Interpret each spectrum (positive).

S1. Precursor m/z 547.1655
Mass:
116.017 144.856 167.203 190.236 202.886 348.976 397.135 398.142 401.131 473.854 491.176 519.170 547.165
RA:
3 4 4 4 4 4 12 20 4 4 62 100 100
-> Precursor loses CO to 519.170. Ranked ion formulas (unconfirmed): C23H31O15+ 0.85. The first would be C23H30O15 as [M+H]+. Under C23H31O15+: fragment formulas: 519.170 C22H31O14+, 491.176 C21H31O13+, 401.131 C14H25O13+, 397.135 C15H25O12+. Observed at 307 s.

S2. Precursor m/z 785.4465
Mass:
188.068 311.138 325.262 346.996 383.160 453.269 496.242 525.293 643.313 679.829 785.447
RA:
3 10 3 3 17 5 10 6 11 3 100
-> C43H62N4NaO8+; most likely C43H62N4O8 as [M+Na]+. No structure assigned. Another ion of the same compound would help confirm this. (p = 0.78). Observed at 449 s.
Fragment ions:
  188.068: C9H11NNaO2+
  325.262: C20H34N2Na+
  643.313: C34H44N4NaO7+
  785.447: C43H62N4NaO8+ precursor

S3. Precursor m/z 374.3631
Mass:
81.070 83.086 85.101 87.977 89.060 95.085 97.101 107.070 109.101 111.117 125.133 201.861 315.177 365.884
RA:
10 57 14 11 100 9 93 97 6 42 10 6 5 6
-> Tentatively 2-[2-[(Z)-octadec-9-enoxy]ethoxy]ethanol, CCCCCCCCC=CCCCCCCCCOCCOCCO or a related isomer (C22H44O3, [M+NH4]+). (p = 0.63). Observed at 510 s.
Fragment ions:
  81.070: C6H9+
  83.086: C6H11+
  85.101: C6H13+
  95.085: C7H11+
  97.101: C7H13+
  107.070: C4H11O3+
  109.101: C8H13+
  111.117: C8H15+
  125.133: C9H17+
Candidates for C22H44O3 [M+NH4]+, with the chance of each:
  2-[2-[(Z)-octadec-9-enoxy]ethoxy]ethanol, CCCCCCCCC=CCCCCCCCCOCCOCCO 0.63
  other 0.37

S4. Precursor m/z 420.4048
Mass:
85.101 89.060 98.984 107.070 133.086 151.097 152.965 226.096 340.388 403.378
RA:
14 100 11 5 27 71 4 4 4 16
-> Tentatively 2-[2-(2-octadecoxyethoxy)ethoxy]ethanol, CCCCCCCCCCCCCCCCCCOCCOCCOCCO or a related isomer (C24H50O4, [M+NH4]+). Likely class: Organooxygen compounds. (p = 0.65). Observed at 564 s.
Fragment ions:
  85.101: C6H13+
  107.070: C4H11O3+
  151.097: C6H15O4+
  403.378: C24H51O4+ (NH3 lost)
Candidates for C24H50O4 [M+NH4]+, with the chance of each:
  2-[2-(2-octadecoxyethoxy)ethoxy]ethanol, CCCCCCCCCCCCCCCCCCOCCOCCOCCO 0.65
  CC(C)CCCCCCCCCCCCCCCOCCOCCOCCO (in silico) 0.03
  other 0.32

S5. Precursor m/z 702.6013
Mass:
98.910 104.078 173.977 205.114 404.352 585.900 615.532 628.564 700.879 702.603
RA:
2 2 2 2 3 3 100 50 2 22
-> Ranked ion formulas (unconfirmed): C44H80NO5+ 0.51. The first would be C44H76O5 as [M+NH4]+. Under C44H80NO5+: assigned ions: 628.564 C41H74NO3+, 615.532 C40H71O4+. Observed at 658 s.

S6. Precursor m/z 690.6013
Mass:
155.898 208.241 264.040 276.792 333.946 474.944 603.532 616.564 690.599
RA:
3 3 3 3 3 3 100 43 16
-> Likely inorganic or metal-containing ion. (p = 0.65). Observed at 715 s.

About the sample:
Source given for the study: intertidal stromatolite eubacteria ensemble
Instrument: Q Exactive
Preparation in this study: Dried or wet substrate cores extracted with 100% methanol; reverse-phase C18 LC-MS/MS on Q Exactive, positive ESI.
Run details: setting: Middle of pool; time: day 2; material: stromatolite substrate core; method: C18 reverse phase, positive ESI, Q Exactive; core depth: 3-4cm; extract: methanol (100%)
Title: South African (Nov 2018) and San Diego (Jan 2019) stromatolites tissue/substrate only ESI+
